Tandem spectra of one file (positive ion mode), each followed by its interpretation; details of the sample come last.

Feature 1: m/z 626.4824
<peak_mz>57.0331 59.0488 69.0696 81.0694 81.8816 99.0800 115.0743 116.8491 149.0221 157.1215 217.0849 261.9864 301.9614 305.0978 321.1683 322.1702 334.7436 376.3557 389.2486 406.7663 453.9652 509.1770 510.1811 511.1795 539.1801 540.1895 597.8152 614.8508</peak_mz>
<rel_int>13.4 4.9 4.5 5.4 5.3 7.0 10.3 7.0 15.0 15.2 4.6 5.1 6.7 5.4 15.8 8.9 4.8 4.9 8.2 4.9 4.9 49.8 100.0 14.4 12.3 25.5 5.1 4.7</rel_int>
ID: Ion formula probably C32H68NO10+. This scan alone may not settle the call. Retention 18.5 min.

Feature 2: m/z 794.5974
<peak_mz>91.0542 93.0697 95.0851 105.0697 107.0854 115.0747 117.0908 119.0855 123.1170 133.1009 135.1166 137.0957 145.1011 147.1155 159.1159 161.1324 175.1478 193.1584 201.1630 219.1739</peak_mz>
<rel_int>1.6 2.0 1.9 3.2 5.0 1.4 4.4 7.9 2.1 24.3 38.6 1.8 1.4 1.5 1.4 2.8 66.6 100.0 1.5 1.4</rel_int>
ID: Small ions: 135.1166 C10H15+, 133.1009 C10H13+, 119.0855 C9H11+, 107.0854 C8H11+. Retention 20.0 min.

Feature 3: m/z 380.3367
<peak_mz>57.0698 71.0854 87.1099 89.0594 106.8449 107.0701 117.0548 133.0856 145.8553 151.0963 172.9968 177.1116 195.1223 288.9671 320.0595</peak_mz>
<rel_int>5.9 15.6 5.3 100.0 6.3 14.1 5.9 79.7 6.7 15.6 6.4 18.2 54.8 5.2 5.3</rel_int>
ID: [M+NH4]+ of C20H42O5; a weak lead is 3,6,9,12-Tetraoxatetracosan-1-ol, CCCCCCCCCCCCOCCOCCOCCOCCO or something close to it. Likely class: Organooxygen compounds. (p = 0.68). Retention 19.2 min.
Possible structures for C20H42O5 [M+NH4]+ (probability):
  3,6,9,12-Tetraoxatetracosan-1-ol, CCCCCCCCCCCCOCCOCCOCCOCCO, p=68%
  2-[2-[2-(2-dodecan-2-yloxyethoxy)ethoxy]ethoxy]ethanol, CCCCCCCCCCC(C)OCCOCCOCCOCCO, p=9%
  2-[2-[2-(2-dodecan-3-yloxyethoxy)ethoxy]ethoxy]ethanol, CCCCCCCCCC(CC)OCCOCCOCCOCCO, p=6%
  other, p=17%
Assigned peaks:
  57.0698 C4H9+
  71.0854 C5H11+
  107.0701 C4H11O3+
  117.0548 C5H9O3+
  151.0963 C6H15O4+
  195.1223 C8H19O5+

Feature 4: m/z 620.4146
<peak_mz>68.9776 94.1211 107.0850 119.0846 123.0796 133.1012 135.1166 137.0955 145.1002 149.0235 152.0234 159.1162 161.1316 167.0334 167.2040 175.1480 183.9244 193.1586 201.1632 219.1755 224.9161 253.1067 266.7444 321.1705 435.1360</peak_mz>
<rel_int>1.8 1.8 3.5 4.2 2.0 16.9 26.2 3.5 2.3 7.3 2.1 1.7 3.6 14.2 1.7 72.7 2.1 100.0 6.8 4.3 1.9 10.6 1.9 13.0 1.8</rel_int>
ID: Small ions: 135.1166 C10H15+, 133.1012 C10H13+. Retention 20.1 min.

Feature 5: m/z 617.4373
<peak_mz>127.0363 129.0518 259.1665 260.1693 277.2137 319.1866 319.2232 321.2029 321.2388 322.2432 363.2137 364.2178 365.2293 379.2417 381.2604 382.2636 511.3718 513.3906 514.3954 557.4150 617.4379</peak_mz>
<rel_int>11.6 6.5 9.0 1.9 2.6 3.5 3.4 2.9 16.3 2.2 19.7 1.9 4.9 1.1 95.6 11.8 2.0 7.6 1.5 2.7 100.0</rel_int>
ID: Ion formula probably C35H62NaO7+. (p = 0.51). Retention 20.8 min.
Assigned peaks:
  127.0363 C4H8NaO3+
  129.0518 C4H10NaO3+
  259.1665 C15H24NaO2+
  321.2388 C18H34NaO3+
  363.2137 C19H32NaO5+
  365.2293 C19H34NaO5+
  381.2604 C20H38NaO5+
  513.3906 C31H54NaO4+
  617.4379 C35H62NaO7+ (precursor)

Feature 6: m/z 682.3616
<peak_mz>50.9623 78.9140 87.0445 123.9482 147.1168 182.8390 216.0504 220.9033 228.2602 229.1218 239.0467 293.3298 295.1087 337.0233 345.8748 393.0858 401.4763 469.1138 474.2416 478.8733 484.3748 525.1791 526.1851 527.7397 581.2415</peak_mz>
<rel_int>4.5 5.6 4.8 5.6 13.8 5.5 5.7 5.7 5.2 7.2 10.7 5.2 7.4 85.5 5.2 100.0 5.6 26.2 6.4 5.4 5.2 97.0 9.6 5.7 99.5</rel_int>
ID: Candidate ion formulas, none certain: C29H57NNaO15+ (score 0.10, explains 71%). Small ions: 147.1168 C11H15+. Retention 20.9 min.

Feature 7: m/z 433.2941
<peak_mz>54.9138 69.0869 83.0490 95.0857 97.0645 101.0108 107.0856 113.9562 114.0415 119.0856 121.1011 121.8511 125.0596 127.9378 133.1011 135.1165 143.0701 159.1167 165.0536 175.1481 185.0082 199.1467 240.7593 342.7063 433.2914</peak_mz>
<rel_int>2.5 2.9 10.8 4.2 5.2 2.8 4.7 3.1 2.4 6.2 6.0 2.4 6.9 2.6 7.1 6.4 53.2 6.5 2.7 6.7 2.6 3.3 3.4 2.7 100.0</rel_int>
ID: Candidate ion formulas, none certain: C26H41O5+ (score 0.81, explains 72%). Top candidate: [M+H]+ of C26H40O5. Under C26H41O5+: assigned ions: 175.1481 C13H19+, 165.0536 C9H9O3+, 159.1167 C12H15+, 143.0701 C7H11O3+, 135.1165 C10H15+, 133.1011 C10H13+, 125.0596 C7H9O2+, 121.1011 C9H13+, 119.0856 C9H11+, 107.0856 C8H11+, 97.0645 C6H9O+, 95.0857 C7H11+, 83.0490 C5H7O+. Retention 20.0 min.

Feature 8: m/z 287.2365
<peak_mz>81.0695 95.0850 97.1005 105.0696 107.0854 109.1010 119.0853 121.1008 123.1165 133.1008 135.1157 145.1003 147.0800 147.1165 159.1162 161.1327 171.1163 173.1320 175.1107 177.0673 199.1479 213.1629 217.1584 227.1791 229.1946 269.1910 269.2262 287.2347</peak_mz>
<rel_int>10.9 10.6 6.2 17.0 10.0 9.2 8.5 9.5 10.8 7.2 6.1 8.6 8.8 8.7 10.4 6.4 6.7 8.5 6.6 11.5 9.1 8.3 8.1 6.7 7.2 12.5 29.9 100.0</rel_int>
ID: Losses from the precursor: H2O to 269.2262. Small ions: 173.1320 C13H17+, 171.1163 C13H15+, 161.1327 C12H17+, 159.1162 C12H15+, 147.1165 C11H15+, 133.1008 C10H13+, 123.1165 C9H15+, 121.1008 C9H13+, 119.0853 C9H11+, 109.1010 C8H13+, 107.0854 C8H11+, 105.0696 C8H9+, 95.0850 C7H11+, 81.0695 C6H9+. Retention 18.9 min.

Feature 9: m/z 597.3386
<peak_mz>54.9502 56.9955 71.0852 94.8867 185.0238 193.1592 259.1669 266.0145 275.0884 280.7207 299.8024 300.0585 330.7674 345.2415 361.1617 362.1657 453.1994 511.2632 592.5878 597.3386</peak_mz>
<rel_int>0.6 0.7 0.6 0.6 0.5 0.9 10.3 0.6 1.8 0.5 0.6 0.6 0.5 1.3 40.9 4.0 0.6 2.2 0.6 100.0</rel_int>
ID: C33H50NaO8+; most likely C33H50O8 as [M+Na]+. No structure assigned. (p = 0.81). Retention 20.0 min.
Assigned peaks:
  259.1669 C15H24NaO2+
  275.0884 C13H16NaO5+
  361.1617 C18H26NaO6+
  597.3386 C33H50NaO8+ (precursor)

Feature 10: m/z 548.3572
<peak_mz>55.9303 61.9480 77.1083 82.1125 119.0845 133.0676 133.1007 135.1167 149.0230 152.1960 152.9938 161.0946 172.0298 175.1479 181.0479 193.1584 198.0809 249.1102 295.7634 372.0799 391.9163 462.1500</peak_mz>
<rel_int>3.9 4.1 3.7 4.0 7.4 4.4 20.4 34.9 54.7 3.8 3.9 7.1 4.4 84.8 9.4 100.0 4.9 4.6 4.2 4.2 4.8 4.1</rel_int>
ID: Ion formula probably C31H50NO7+. (p = 0.61). Retention 20.3 min.
Assigned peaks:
  119.0845 C9H11+
  133.1007 C10H13+
  135.1167 C10H15+
  149.0230 C8H5O3+
  175.1479 C13H19+
  193.1584 C13H21O+

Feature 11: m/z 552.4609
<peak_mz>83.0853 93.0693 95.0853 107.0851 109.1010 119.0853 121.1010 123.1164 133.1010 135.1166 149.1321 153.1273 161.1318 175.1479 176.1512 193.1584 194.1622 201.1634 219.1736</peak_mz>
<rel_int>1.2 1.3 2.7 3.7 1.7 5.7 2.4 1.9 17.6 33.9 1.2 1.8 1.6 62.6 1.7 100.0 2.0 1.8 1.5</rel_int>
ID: C33H62NO5+; most likely C33H58O5 as [M+NH4]+. No structure assigned. (p = 0.77). Retention 20.8 min.
Assigned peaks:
  119.0853 C9H11+
  133.1010 C10H13+
  135.1166 C10H15+
  175.1479 C13H19+
  193.1584 C13H21O+

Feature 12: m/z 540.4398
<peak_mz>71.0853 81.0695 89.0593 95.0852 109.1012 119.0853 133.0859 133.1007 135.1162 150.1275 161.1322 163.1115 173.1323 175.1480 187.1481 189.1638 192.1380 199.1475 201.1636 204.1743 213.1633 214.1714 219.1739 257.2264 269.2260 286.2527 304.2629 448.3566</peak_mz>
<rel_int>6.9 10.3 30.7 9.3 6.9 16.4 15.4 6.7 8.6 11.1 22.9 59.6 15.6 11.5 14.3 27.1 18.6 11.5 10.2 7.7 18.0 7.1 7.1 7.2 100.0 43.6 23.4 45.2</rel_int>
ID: Small ions: 173.1323 C13H17+, 163.1115 C11H15O+, 161.1322 C12H17+, 150.1275 C10H16N+, 135.1162 C10H15+, 133.1007 C10H13+, 133.0859 C6H13O3+, 119.0853 C9H11+, 109.1012 C8H13+, 95.0852 C7H11+, 89.0593 C4H9O2+, 81.0695 C6H9+, 71.0853 C5H11+. Often a marker: 133.0859 (polyethylene glycol unit), 89.0593 (polyethylene glycol unit); isomers are possible. Retention 20.8 min.

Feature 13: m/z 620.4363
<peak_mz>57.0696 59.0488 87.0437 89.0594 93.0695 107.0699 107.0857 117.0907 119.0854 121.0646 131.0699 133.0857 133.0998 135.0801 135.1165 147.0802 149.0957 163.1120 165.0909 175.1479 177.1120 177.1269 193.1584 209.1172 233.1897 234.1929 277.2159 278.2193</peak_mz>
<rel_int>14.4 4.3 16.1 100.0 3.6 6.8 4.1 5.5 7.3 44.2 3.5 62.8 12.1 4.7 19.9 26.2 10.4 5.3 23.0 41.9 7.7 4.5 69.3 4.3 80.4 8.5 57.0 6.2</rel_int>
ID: [M+NH4]+ of C32H58O10; a weak lead is CCCCCCCCc1ccc(OCCOCCOCCOCCOCCOCCOCCOCCOCCO)cc1 or something close to it. (p = 0.52). Retention 18.7 min.
Possible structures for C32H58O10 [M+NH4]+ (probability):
  Igepal CA, CC(C)(C)CC(C)(C)c1ccc(OCCOCCOCCOCCOCCOCCOCCOCCOCCO)cc1, p=30%
  CCCCCCCCc1ccc(OCCOCCOCCOCCOCCOCCOCCOCCOCCO)cc1, p=28%
  other, p=42%
Assigned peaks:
  57.0696 C4H9+
  59.0488 C3H7O+
  87.0437 C4H7O2+
  89.0594 C4H9O2+
  107.0699 C4H11O3+
  107.0857 C8H11+
  117.0907 C6H13O2+
  119.0854 C9H11+
  121.0646 C8H9O+
  133.0857 C6H13O3+
  135.0801 C9H11O+
  135.1165 C10H15+
  147.0802 C10H11O+
  149.0957 C10H13O+
  163.1120 C11H15O+
  165.0909 C10H13O2+
  175.1479 C13H19+
  177.1120 C8H17O4+
  177.1269 C12H17O+
  193.1584 C13H21O+
  209.1172 C12H17O3+
  233.1897 C16H25O+
  277.2159 C18H29O2+

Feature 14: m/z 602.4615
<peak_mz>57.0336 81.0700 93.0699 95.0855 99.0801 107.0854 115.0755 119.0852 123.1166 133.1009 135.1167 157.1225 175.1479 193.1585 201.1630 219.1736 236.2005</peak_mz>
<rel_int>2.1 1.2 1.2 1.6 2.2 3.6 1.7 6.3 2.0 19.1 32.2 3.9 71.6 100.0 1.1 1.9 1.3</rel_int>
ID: Candidate ion formulas, none certain: C33H64NO8+ (score 0.90, explains 100%). Under C33H64NO8+: assigned ions: 193.1585 C13H21O+, 175.1479 C13H19+, 135.1167 C10H15+, 133.1009 C10H13+, 119.0852 C9H11+. Retention 20.4 min.

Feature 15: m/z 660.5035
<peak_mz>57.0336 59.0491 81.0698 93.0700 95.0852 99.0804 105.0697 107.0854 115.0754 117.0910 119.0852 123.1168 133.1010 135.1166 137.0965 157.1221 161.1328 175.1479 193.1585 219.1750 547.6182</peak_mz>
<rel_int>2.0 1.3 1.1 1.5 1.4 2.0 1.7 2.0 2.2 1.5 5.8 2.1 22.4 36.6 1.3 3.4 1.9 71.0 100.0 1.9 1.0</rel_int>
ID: Candidate ion formulas, none certain: C36H70NO9+ (score 0.85, explains 92%). Under C36H70NO9+: assigned ions: 193.1585 C13H21O+, 175.1479 C13H19+, 135.1166 C10H15+, 133.1010 C10H13+, 119.0852 C9H11+. Retention 20.6 min.

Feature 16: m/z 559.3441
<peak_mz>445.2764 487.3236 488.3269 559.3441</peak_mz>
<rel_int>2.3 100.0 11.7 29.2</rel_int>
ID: C27H52NaO10+; most likely C27H52O10 as [M+Na]+. No structure assigned. This ion alone may not settle the call. (p = 0.90). Retention 18.3 min.
Assigned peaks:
  487.3236 C24H48NaO8+
  559.3441 C27H52NaO10+ (precursor)

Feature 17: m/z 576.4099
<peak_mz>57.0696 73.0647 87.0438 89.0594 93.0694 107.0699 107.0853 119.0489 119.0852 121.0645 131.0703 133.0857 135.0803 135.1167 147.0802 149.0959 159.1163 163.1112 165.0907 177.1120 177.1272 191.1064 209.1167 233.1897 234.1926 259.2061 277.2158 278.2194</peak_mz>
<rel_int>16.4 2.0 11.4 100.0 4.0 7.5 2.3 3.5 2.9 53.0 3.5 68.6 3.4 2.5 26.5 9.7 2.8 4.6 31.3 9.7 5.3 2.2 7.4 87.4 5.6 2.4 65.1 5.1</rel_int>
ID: Tentatively Anapoe-X-114, CC(C)(C)CC(C)(C)c1ccc(OCCOCCOCCOCCOCCOCCOCCOCCO)cc1 (C30H54O9, [M+NH4]+). (p = 0.51). Retention 18.7 min.
Possible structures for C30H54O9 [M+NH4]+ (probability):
  Anapoe-X-114, CC(C)(C)CC(C)(C)c1ccc(OCCOCCOCCOCCOCCOCCOCCOCCO)cc1, p=51%
  CCCCCCCCc1ccc(OCCOCCOCCOCCOCCOCCOCCOCCO)cc1, p=11%
  other, p=38%
Assigned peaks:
  57.0696 C4H9+
  87.0438 C4H7O2+
  89.0594 C4H9O2+
  93.0694 C7H9+
  107.0699 C4H11O3+
  121.0645 C8H9O+
  133.0857 C6H13O3+
  147.0802 C10H11O+
  149.0959 C10H13O+
  163.1112 C11H15O+
  165.0907 C10H13O2+
  177.1120 C8H17O4+
  177.1272 C12H17O+
  209.1167 C12H17O3+
  233.1897 C16H25O+
  277.2158 C18H29O2+

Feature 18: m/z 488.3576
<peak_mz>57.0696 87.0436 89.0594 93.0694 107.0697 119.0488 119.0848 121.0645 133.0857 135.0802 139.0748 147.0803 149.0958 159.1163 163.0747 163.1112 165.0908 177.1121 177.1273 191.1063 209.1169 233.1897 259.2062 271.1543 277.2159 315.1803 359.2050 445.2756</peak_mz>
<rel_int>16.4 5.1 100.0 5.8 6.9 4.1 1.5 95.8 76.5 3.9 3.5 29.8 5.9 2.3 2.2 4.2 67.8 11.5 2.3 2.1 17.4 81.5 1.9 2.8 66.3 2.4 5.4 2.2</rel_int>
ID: Likely CC(C)(C)CC(C)(C)c1ccc(OCCOCCOCCOCCOCCOCCO)cc1 (C26H46O7, [M+NH4]+). Likely class: Benzene and substituted derivatives. (p = 0.76). Retention 18.8 min.
Possible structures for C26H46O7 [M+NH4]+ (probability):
  CC(C)(C)CC(C)(C)c1ccc(OCCOCCOCCOCCOCCOCCO)cc1, p=76%
  other, p=24%
Assigned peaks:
  57.0696 C4H9+ (*C(C)(C)C)
  87.0436 C4H7O2+
  93.0694 C7H9+
  107.0697 C4H11O3+ (*OCCOCCO)
  119.0488 C8H7O+
  121.0645 C8H9O+
  147.0803 C10H11O+
  149.0958 C10H13O+
  163.1112 C11H15O+
  165.0908 C10H13O2+
  209.1169 C12H17O3+
  233.1897 C16H25O+ (*CCOc1ccc(C(C)(C)CC(C)(C)C)cc1)
  359.2050 C18H31O7+ (*c1ccc(OCCOCCOCCOCCOCCOCCO)cc1)

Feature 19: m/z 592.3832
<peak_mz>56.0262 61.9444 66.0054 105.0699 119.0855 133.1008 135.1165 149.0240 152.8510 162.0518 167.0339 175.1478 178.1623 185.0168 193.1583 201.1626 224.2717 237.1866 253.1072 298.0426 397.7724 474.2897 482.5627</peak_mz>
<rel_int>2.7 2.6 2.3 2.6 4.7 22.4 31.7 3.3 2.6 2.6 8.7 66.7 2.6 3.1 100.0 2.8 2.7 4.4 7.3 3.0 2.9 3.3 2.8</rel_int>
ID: C33H54NO8+; most likely C33H50O8 as [M+NH4]+. No structure assigned. This ion alone may not settle the call. (p = 0.77). Retention 20.1 min.
Assigned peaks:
  119.0855 C9H11+
  133.1008 C10H13+
  135.1165 C10H15+
  167.0339 C8H7O4+
  175.1478 C13H19+
  193.1583 C13H21O+
  253.1072 C13H17O5+

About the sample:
Source given for the study: environmental samples
MS platform: Q Exactive
Preparation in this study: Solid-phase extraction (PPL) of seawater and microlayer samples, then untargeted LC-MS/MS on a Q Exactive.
Material: filter
Extract: solid-phase extraction (PPL)
Setting: seaspray mesocosm
Data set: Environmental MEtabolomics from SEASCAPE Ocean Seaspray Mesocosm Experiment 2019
